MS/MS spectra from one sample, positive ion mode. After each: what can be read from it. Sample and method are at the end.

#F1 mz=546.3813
87.0436:11[C4H7O2+] 89.0592:100[C4H9O2+] 101.0589:9[C5H9O2+] 103.0747:25[C5H11O2+] 117.0902:12[C6H13O2+] 133.0851:64[C6H13O3+] 147.1006:20[C7H15O3+] 177.1111:12[C8H17O4+] 191.1266:10[C9H19O4+] 502.3325:13
Interpretation: Best ion formula, uncertain: C25H56NO11+. (p = 0.61). RT 6.0 min.
Possible structures for C25H52O11 [M+NH4]+ (probability): 0.24 CCCCOCCOCCOCCOCCOCCOCCOCCOCCOCCOCCOC; 0.76 other

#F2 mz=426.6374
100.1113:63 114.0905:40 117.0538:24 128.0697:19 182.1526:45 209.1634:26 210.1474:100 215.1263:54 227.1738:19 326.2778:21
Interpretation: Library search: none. No formula scored well. By mass alone: 128.0697 C6H10NO2+, 117.0538 C5H9O3+, 114.0905 C6H12NO+, 100.1113 C6H14N+. RT 6.1 min.

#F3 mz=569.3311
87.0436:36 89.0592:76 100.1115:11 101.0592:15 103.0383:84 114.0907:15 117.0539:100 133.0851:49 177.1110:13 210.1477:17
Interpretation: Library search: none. Candidate ion formulas, none certain: C29H50N2O7P+ (97% of fragment height). By mass alone: 133.0851 C6H13O3+, 117.0539 C5H9O3+, 114.0907 C6H12NO+, 103.0383 C4H7O3+, 101.0592 C5H9O2+, 100.1115 C6H14N+, 89.0592 C4H9O2+, 87.0436 C4H7O2+. Often a marker: 133.0851 (polyethylene glycol unit), 89.0592 (polyethylene glycol unit); isomers are possible. RT 5.9 min.

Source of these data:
Source given for the study: environmental samples
MS platform: Q Exactive
Preparation in this study: Seawater DOM extracted by PPL solid-phase extraction; aerosol samples collected on filters; LC-MS/MS on Q Exactive; 10 uL injection for DOM.
Material: sea spray aerosol
Time: time point B
Bloom: 2
Setting: BEAST 2018 mesocosm experiment
Dataset: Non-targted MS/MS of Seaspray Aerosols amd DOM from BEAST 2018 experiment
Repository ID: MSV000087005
